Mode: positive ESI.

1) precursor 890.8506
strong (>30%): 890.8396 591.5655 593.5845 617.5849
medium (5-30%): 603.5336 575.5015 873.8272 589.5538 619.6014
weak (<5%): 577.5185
Composition C57H112NO5+; not identified further. Class: Glycerolipids. Eluted at 11.2 min.
Assigned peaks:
873.8272 C57H109O5+ (NH3 lost)
619.6014 C41H79O3+
617.5849 C41H77O3+
593.5845 C39H77O3+
589.5538 C39H73O3+
577.5185 C37H69O4+

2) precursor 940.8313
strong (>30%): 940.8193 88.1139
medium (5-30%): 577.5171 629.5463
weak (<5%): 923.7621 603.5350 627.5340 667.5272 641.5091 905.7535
Best ion formula, uncertain: C60H110NO6+. Eluted at 10.0 min.

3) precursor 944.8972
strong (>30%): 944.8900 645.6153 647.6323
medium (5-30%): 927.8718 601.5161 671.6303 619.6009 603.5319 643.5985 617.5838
Losses from the precursor: NH3 to 927.8718. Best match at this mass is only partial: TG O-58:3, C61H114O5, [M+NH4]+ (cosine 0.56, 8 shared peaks). Eluted at 11.4 min.

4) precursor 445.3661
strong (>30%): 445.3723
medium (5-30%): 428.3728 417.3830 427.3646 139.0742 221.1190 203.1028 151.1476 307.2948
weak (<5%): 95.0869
Small ions: 151.1476 C11H19+. Eluted at 9.6 min.

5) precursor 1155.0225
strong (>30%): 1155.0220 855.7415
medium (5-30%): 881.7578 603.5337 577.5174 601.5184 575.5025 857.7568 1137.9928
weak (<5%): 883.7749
Tentatively CCCCCC=CCC=CCCCCCCCC(=O)OCC(COC(=O)CCCCCCCC=CCC=CCCCCC)OC(=O)CCCCCC(CCCCCCCCCCC)OC(=O)CCCCCCCCCCCCCCC or a related isomer (C73H132O8, [M+NH4]+). Eluted at 11.1 min.
Candidates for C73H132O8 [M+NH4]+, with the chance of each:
CCCCCC=CCC=CCCCCCCCC(=O)OCC(COC(=O)CCCCCCCC=CCC=CCCCCC)OC(=O)CCCCCCCC(CCCCCCCCC)OC(=O)CCCCCCCCCCCCCCC: 22%
CCCCCC=CCC=CCCCCCCCC(=O)OCC(COC(=O)CCCCCCCC=CCC=CCCCCC)OC(=O)CCCCCC(CCCCCCCCCCC)OC(=O)CCCCCCCCCCCCCCC: 18%
CCCCCC=CCC=CCCCCCCCC(=O)OCC(COC(=O)CCCCCCCC=CCC=CCCCCC)OC(=O)CCCC(CCCCCCCCCCCCC)OC(=O)CCCCCCCCCCCCCCC: 13%
something else: 47%
Assigned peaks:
1155.0220 C73H136NO8+ precursor
1137.9928 C73H133O8+ (NH3 lost)
883.7749 C57H103O6+
881.7578 C57H101O6+
857.7568 C55H101O6+
855.7415 C55H99O6+

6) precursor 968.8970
strong (>30%): 647.6309 951.8657 669.6130
medium (5-30%): 621.6174 601.5160 695.6342 667.6053 645.6230 683.5955 625.5101
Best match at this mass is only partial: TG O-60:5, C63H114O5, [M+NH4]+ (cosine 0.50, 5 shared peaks). Eluted at 11.4 min.

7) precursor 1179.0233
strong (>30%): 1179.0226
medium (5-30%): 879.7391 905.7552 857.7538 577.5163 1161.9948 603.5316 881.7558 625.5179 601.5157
Best ion formula, uncertain: C75H136NO8+. Eluted at 11.0 min.
Candidates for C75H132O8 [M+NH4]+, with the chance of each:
CCC=CCC=CCC=CCCCCCCCC(=O)OC(COC(=O)CCCCCCCC=CCC=CCCCCC)COC(=O)CCCCCC(CCCCCCCCCCC)OC(=O)CCCCCCCC=CCCCCCCCC (in silico): 11%
something else: 89%
Assigned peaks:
1179.0226 C75H136NO8+ precursor
1161.9948 C75H133O8+ (NH3 lost)
905.7552 C59H101O6+
881.7558 C57H101O6+
879.7391 C57H99O6+
857.7538 C55H101O6+

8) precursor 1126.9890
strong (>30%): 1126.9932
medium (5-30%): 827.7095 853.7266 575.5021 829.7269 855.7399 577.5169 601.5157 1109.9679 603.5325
Best ion formula, uncertain: C71H132NO8+. Eluted at 10.9 min.
Assigned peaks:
1126.9932 C71H132NO8+ precursor
1109.9679 C71H129O8+ (NH3 lost)
855.7399 C55H99O6+
853.7266 C55H97O6+
829.7269 C53H97O6+
827.7095 C53H95O6+

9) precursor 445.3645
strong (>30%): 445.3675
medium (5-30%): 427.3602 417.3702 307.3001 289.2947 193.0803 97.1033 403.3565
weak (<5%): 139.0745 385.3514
Best ion formula, uncertain: C29H49O3+. A better scan would help confirm this. Eluted at 11.3 min.
Candidates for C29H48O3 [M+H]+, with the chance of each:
CC(=O)Oc1cc(C)c2c(c1)CCC(C)(CCCC(C)CCCC(C)CCCC(C)C)O2: 7%
CC(=CCC1=C(C)C(=O)C2(C)OC2(C)C1=O)CCCC(C)CCCC(C)CCCC(C)C: 3%
something else: 90%
Assigned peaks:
445.3675 C29H49O3+ precursor
427.3602 C29H47O2+ (H2O lost)
417.3702 C28H49O2+ (CO lost)
403.3565 C27H47O2+ (C2H2O lost)
307.3001 C21H39O+ (C8H10O2 lost)
139.0745 C8H11O2+

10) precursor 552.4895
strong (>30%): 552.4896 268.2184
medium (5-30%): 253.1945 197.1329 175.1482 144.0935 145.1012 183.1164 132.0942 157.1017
Small ions: 157.1017 C12H13+, 145.1012 C11H13+. Eluted at 9.5 min.

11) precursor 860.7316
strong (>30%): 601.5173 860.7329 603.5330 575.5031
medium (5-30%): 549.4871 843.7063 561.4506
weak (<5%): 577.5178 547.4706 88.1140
Best ion formula, uncertain: C53H98NO7+. Eluted at 9.6 min.
Assigned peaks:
860.7329 C53H98NO7+ precursor
843.7063 C53H95O7+ (NH3 lost)
603.5330 C39H71O4+
601.5173 C39H69O4+
577.5178 C37H69O4+
575.5031 C37H67O4+
561.4506 C35H61O5+
549.4871 C35H65O4+

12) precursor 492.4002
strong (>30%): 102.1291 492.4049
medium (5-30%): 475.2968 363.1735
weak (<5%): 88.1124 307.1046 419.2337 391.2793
Best ion formula, uncertain: C30H54NO4+. A better scan would help confirm this. Eluted at 9.7 min.

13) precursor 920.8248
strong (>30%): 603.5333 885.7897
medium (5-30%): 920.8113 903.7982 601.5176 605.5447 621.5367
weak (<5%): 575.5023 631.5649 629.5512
Best ion formula, uncertain: C57H110NO7+. Eluted at 9.6 min.
Assigned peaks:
903.7982 C57H107O7+ (NH3 lost)
885.7897 C57H105O6+ (H2O + NH3 lost)
603.5333 C39H71O4+
575.5023 C37H67O4+

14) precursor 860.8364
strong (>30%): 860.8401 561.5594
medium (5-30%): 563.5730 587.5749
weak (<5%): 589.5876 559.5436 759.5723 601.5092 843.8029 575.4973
Best ion formula, uncertain: C56H110NO4+. Eluted at 11.4 min.
Assigned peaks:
860.8401 C56H110NO4+ precursor
587.5749 C40H75O2+
563.5730 C38H75O2+
561.5594 C38H73O2+
559.5436 C38H71O2+

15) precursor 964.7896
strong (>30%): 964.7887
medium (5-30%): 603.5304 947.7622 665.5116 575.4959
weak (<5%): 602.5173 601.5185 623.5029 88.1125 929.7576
Best ion formula, uncertain: C59H107NNaO7+. This ion alone may not settle the call. Eluted at 9.7 min.
Assigned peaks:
964.7887 C59H107NNaO7+ precursor
947.7622 C59H104NaO7+ (NH3 lost)
665.5116 C41H70NaO5+
603.5304 C37H72NaO4+
602.5173 C38H68NO4+
88.1125 C5H14N+

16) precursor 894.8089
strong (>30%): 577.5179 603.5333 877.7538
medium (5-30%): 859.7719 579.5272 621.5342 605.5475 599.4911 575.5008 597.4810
Best ion formula, uncertain: C55H108NO7+. Eluted at 9.6 min.

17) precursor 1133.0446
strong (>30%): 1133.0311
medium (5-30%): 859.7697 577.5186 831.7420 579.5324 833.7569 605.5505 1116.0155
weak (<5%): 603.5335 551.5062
Tentatively CCCCCCCCC=CCCCCCCCC(=O)OCC(COC(=O)CCCCCCCCCCCCCCC)OC(=O)CCCCCCCCCCC(CCCCCC)OC(=O)CCCCCCCCCCCCCCC or a related isomer (C71H134O8, [M+NH4]+). Eluted at 11.5 min.
Candidates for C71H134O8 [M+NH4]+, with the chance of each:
CCCCCCCCC=CCCCCCCCC(=O)OCC(COC(=O)CCCCCCCCCCCCCCC)OC(=O)CCCCCCCCCCC(CCCCCC)OC(=O)CCCCCCCCCCCCCCC: 36%
CCCCCCCCC=CCCCCCCCC(=O)OCC(COC(=O)CCCCCCCCCCCCCCCCC)OC(=O)CCCCCCCCC(CCCCCC)OC(=O)CCCCCCCCCCCCCCC: 17%
CCCCCCCCC=CCCCCCCCC(=O)OC(COC(=O)CCCCCCCCCCCCCCC)COC(=O)CCCCCCCC(CCCCCCCCC)OC(=O)CCCCCCCCCCCCCCC (in silico): 3%
something else: 44%
Assigned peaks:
1133.0311 C71H138NO8+ precursor
1116.0155 C71H135O8+ (NH3 lost)
859.7697 C55H103O6+
833.7569 C53H101O6+
831.7420 C53H99O6+

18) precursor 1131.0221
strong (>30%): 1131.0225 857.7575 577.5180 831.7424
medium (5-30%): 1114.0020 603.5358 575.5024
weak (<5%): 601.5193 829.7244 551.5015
Likely formula C71H132O8 ([M+NH4]+, ion C71H136NO8+). Eluted at 11.3 min.
Assigned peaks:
1131.0225 C71H136NO8+ precursor
1114.0020 C71H133O8+ (NH3 lost)
857.7575 C55H101O6+
831.7424 C53H99O6+
829.7244 C53H97O6+

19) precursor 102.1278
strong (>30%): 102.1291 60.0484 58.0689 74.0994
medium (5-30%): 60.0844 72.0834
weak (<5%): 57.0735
Best ion formula, uncertain: C6H16N+. Some main peaks are unassigned, so the spectrum may be mixed. Eluted at 11.2 min.

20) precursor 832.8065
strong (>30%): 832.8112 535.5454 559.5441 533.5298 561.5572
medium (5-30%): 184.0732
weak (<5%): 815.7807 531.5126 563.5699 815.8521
Losses from the precursor: NH3 to 815.7807. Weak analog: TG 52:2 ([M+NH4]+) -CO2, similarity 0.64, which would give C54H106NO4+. Eluted at 11.1 min.

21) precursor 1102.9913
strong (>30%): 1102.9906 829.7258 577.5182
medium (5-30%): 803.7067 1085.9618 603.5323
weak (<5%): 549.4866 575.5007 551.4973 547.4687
Best ion formula, uncertain: C69H132NO8+. Eluted at 11.1 min.

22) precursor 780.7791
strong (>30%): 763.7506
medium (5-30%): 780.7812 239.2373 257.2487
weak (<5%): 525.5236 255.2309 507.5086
Likely formula C50H98O4 ([M+NH4]+, ion C50H102NO4+). Eluted at 10.9 min.
Candidates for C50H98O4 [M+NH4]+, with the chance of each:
18-hexadecanoyloxyoctadecyl hexadecanoate, CCCCCCCCCCCCCCCC(=O)OCCCCCCCCCCCCCCCCCCOC(=O)CCCCCCCCCCCCCCC: 19%
CCCCCCCCCCCCCCCC(=O)OCCCCCCCCCCCCCCCCCCCCCCCCCCCCCCCCCC(=O)O (in silico): 5%
CCCCCCCCCCCCCCCCOC(=O)CCCCCCCCCCC(CCCCCC)OC(=O)CCCCCCCCCCCCCCC (in silico): 3%
something else: 73%
Assigned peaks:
780.7812 C50H102NO4+ precursor
763.7506 C50H99O4+ (NH3 lost)
257.2487 C16H33O2+
239.2373 C16H31O+

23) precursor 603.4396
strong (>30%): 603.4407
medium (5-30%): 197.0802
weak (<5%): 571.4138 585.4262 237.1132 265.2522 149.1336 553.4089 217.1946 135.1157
Losses from the precursor: CH4O to 571.4138. Small ions: 149.1336 C11H17+. Ranked ion formulas (unconfirmed): C35H59N2O6+, score 0.39. Eluted at 9.4 min.

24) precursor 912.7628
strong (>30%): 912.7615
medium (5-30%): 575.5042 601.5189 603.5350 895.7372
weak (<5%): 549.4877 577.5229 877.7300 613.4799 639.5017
Best ion formula, uncertain: C57H102NO7+. Eluted at 9.5 min.
Assigned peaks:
912.7615 C57H102NO7+ precursor
895.7372 C57H99O7+ (NH3 lost)
877.7300 C57H97O6+ (H2O + NH3 lost)
639.5017 C41H67O5+
613.4799 C39H65O5+
603.5350 C39H71O4+
601.5189 C39H69O4+
575.5042 C37H67O4+
549.4877 C35H65O4+

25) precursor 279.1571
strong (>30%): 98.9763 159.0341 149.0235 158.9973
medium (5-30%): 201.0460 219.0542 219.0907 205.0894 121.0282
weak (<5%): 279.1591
Likely calcium adduct ion: CaC10H27N2O4+. Eluted at 11.5 min.

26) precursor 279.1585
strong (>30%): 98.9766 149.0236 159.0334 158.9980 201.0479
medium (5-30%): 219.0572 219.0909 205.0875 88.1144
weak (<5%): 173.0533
Likely calcium adduct ion: CaC10H27N2O4+. Eluted at 11.1 min.

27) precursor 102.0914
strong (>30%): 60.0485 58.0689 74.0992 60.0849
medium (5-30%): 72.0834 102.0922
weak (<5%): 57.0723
Best ion formula, uncertain: C5H12NO+. Eluted at 11.5 min.

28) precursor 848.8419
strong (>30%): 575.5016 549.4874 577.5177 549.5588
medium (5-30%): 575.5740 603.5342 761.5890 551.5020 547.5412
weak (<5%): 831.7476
Composition C55H110NO4+; not identified further. This ion alone may not settle the call. Eluted at 11.5 min.

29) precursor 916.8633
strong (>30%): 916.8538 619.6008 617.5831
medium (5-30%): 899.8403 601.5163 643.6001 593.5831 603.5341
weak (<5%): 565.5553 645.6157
Losses from the precursor: NH3 to 899.8403. Eluted at 11.2 min.

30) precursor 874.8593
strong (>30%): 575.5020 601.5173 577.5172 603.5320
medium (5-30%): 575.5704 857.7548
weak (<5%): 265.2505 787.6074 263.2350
Best ion formula, uncertain: C57H112NO4+. This ion alone may not settle the call. Eluted at 11.5 min.

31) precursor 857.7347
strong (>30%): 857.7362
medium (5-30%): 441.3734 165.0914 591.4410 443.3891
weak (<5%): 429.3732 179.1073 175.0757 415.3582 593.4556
Best ion formula, uncertain: C58H97O4+. Eluted at 10.8 min.
Assigned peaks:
857.7362 C58H97O4+ precursor
593.4556 C39H61O4+
591.4410 C39H59O4+
443.3891 C30H51O2+
441.3734 C30H49O2+
429.3732 C29H49O2+
415.3582 C28H47O2+
179.1073 C11H15O2+
175.0757 C11H11O2+
165.0914 C10H13O2+

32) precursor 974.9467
strong (>30%): 675.6644 974.9401
medium (5-30%): 603.5359 957.9188 677.6797 673.6505
weak (<5%): 647.6323 701.6802
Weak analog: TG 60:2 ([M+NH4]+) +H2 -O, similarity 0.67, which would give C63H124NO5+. Eluted at 12.0 min.

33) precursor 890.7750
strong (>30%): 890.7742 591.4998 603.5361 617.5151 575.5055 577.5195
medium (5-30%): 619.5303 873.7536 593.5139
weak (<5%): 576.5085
Best ion formula, uncertain: C55H104NO7+. Eluted at 9.5 min.
Assigned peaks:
890.7742 C55H104NO7+ precursor
873.7536 C55H101O7+ (NH3 lost)
619.5303 C39H71O5+
617.5151 C39H69O5+
603.5361 C39H71O4+
593.5139 C37H69O5+
591.4998 C37H67O5+
577.5195 C37H69O4+
575.5055 C37H67O4+

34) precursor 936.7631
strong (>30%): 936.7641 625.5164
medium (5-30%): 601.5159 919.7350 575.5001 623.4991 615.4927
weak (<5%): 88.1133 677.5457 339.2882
Best ion formula, uncertain: C59H102NO7+. Eluted at 9.7 min.
Assigned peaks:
936.7641 C59H102NO7+ precursor
919.7350 C59H99O7+ (NH3 lost)
625.5164 C41H69O4+
601.5159 C39H69O4+
575.5001 C37H67O4+
339.2882 C21H39O3+

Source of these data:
Method: positive mode
Run type: pooled QC
Data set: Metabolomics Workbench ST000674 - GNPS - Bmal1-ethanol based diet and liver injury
